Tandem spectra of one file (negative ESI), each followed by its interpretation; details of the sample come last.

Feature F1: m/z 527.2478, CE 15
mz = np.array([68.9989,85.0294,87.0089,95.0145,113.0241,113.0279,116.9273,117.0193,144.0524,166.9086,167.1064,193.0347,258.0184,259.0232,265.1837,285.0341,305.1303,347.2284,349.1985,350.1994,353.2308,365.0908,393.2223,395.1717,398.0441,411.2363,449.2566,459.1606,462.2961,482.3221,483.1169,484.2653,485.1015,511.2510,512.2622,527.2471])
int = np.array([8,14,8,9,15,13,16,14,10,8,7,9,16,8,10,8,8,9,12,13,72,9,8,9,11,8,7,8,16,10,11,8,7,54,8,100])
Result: Unknown. RT = 368 s

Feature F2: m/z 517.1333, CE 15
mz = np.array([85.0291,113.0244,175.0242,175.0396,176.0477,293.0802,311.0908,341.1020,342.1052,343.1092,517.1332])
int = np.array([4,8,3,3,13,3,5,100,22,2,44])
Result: Precursor loses C6H8O6 to 341.1020. Formula candidates: C19H26N4O11P- (100% of fragment height). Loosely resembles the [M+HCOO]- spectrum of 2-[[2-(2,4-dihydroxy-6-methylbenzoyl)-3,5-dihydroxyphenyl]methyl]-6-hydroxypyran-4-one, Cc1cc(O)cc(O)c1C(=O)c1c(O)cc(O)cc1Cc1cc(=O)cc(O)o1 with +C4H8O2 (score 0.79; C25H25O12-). RT = 378 s

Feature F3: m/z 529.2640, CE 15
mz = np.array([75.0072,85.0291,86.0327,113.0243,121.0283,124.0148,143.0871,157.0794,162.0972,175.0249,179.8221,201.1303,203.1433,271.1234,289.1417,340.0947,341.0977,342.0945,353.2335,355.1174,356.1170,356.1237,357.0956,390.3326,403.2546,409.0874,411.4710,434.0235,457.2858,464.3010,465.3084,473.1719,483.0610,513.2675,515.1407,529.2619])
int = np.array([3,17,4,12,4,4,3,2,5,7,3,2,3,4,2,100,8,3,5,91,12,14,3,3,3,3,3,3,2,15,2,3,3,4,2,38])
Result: Best ion formula, uncertain: C26H41O11-. Another ion of the same compound would help confirm this. Much of the strong signal is not assigned to this ion. RT = 390 s

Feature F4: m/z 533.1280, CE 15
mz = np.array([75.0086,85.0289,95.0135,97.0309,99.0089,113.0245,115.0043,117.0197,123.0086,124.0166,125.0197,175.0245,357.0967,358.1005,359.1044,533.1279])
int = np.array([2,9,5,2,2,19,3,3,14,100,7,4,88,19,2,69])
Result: Best ion formula, uncertain: C25H25O13-. Confidence 0.71. RT = 391 s.
Annotated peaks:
85.0289 C4H5O2-
95.0135 C5H3O2-
113.0245 C5H5O3-
175.0245 C6H7O6-
357.0967 C19H17O7-
533.1279 C25H25O13- precursor

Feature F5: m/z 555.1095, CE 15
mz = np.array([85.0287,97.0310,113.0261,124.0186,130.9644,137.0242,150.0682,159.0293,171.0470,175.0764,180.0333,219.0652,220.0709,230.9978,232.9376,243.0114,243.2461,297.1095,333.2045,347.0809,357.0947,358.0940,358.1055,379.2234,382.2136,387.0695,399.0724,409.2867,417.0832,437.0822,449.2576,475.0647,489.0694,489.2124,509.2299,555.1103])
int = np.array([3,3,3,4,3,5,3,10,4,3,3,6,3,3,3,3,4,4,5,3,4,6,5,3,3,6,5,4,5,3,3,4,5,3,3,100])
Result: Best ion formula, uncertain: C25H24NaO13-. Another ion of the same compound would help confirm this. Confidence 0.66. RT = 393 s.
Annotated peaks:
85.0287 C4H5O2-
97.0310 C5H5O2-
137.0242 C7H5O3-
159.0293 C6H7O5-
175.0764 C11H11O2-
230.9978 C4H7O11-
243.0114 C7H8NaO8-
297.1095 C16H18NaO4-
357.0947 C17H18NaO7-
437.0822 C21H18NaO9-
555.1103 C25H24NaO13- precursor

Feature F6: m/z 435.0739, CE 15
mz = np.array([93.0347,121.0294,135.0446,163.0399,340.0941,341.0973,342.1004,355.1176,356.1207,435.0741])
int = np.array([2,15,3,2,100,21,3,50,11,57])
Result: Precursor loses SO3 to 355.1176. Formula candidates: C20H21O7P2- (97% of fragment height). RT = 400 s

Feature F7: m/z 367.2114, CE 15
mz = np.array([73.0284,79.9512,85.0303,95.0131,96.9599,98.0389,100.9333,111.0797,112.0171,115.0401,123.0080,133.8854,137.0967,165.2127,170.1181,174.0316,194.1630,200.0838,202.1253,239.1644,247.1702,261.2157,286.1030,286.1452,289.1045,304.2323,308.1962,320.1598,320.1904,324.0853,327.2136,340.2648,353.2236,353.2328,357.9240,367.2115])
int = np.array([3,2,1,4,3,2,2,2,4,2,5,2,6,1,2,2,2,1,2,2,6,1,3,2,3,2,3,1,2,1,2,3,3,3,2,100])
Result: Best ion formula, uncertain: C20H31O6-. Another ion of the same compound would help confirm this. RT = 402 s

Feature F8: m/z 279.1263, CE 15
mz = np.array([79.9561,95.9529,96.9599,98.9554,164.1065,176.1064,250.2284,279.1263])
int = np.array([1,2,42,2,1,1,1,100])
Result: Formula candidates: C12H23O5S- (63% of fragment height). If right, neutral C12H24O5S, [M-H]-. RT = 407 s

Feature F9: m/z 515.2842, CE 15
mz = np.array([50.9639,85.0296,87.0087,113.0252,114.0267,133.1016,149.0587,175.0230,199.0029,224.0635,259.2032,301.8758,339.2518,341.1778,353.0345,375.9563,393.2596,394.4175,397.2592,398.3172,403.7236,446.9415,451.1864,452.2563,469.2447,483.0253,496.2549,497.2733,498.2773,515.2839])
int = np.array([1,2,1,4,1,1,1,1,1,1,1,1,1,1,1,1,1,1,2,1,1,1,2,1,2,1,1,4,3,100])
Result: Best ion formula, uncertain: C26H43O10-. Confidence 0.54. RT = 409 s.
Annotated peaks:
85.0296 C4H5O2-
87.0087 C3H3O3-
113.0252 C5H5O3-
133.1016 C10H13-
339.2518 C20H35O4-
397.2592 C22H37O6-
469.2447 C24H37O9- (C2H6O lost)
497.2733 C26H41O9- (H2O lost)
515.2839 C26H43O10- precursor

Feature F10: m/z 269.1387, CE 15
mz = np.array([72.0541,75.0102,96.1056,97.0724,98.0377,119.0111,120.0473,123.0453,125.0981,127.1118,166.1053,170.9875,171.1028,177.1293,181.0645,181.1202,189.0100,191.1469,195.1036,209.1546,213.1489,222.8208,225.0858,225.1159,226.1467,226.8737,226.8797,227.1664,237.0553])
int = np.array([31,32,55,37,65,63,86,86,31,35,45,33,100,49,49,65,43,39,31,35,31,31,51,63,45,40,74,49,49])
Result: Best ion formula, uncertain: C14H21O5-. Much of the strong signal is not assigned to this ion. RT = 410 s

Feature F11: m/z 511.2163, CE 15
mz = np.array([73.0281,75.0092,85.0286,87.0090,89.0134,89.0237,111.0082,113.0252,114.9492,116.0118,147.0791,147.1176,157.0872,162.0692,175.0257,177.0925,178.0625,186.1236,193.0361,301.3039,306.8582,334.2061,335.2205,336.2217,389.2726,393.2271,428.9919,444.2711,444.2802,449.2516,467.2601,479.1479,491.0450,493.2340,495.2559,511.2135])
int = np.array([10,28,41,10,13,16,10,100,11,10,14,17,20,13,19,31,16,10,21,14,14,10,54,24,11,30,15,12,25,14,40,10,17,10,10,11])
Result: Unassigned. RT = 410 s

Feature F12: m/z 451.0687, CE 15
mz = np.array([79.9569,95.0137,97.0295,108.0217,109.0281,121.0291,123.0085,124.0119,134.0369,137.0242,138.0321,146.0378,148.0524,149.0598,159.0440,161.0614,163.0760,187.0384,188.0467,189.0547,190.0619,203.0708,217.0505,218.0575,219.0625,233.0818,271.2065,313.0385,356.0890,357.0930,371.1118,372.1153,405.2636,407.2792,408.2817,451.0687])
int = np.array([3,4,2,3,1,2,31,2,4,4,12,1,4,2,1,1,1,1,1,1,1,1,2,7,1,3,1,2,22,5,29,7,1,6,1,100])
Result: Precursor loses SO3 to 371.1118. RT = 413 s

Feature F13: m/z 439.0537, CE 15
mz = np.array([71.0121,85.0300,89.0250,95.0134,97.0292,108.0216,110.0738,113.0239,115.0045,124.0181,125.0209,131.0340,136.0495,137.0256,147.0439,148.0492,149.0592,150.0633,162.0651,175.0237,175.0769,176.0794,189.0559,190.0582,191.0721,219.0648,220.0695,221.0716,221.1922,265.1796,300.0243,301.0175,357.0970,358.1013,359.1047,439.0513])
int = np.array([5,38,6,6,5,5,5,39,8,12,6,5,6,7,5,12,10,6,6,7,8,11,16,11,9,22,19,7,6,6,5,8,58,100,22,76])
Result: Not annotated. RT = 418 s

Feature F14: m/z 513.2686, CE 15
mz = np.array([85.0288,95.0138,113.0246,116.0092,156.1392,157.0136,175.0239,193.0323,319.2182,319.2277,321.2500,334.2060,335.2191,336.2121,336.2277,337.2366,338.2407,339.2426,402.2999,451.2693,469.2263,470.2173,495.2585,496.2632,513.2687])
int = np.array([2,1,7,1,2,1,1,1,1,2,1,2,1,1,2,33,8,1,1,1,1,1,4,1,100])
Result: Ion C26H41O10-, likely [M-H]- of C26H42O10; structure open. Confidence 0.77. RT = 421 s.
Annotated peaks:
85.0288 C4H5O2-
113.0246 C5H5O3-
319.2277 C20H31O3-
337.2366 C20H33O4-
495.2585 C26H39O9- (H2O lost)
513.2687 C26H41O10- precursor

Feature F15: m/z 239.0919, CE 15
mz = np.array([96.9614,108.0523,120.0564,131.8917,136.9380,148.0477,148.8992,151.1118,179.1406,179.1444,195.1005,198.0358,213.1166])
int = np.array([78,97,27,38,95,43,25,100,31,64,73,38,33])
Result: Ion C12H15O5-, likely [M-H]- of C12H16O5; structure open. Much of the strong signal is not assigned to this ion. RT = 425 s

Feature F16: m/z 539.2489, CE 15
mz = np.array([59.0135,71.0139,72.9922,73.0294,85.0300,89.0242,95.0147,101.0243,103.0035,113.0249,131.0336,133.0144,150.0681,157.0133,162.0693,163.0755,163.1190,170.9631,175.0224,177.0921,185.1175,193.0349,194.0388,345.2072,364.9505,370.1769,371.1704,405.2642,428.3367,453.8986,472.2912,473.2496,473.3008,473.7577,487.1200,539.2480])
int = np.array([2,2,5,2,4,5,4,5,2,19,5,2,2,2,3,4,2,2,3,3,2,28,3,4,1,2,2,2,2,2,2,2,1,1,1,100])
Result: Ion C27H39O11-, likely [M-H]- of C27H40O11; structure open. Confidence 0.89. RT = 430 s.
Annotated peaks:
59.0135 C2H3O2-
71.0139 C3H3O2-
72.9922 C2HO3-
73.0294 C3H5O2-
85.0300 C4H5O2-
89.0242 C3H5O3-
95.0147 C5H3O2-
101.0243 C4H5O3-
103.0035 C3H3O4-
113.0249 C5H5O3-
133.0144 C4H5O5-
157.0133 C6H5O5-
163.0755 C10H11O2-
177.0921 C11H13O2-
185.1175 C10H17O3-
193.0349 C6H9O7-
345.2072 C21H29O4-
371.1704 C18H27O8-
405.2642 C24H37O5-
539.2480 C27H39O11- precursor

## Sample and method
Mass spectrometer: Waters SYNAPT G2-S
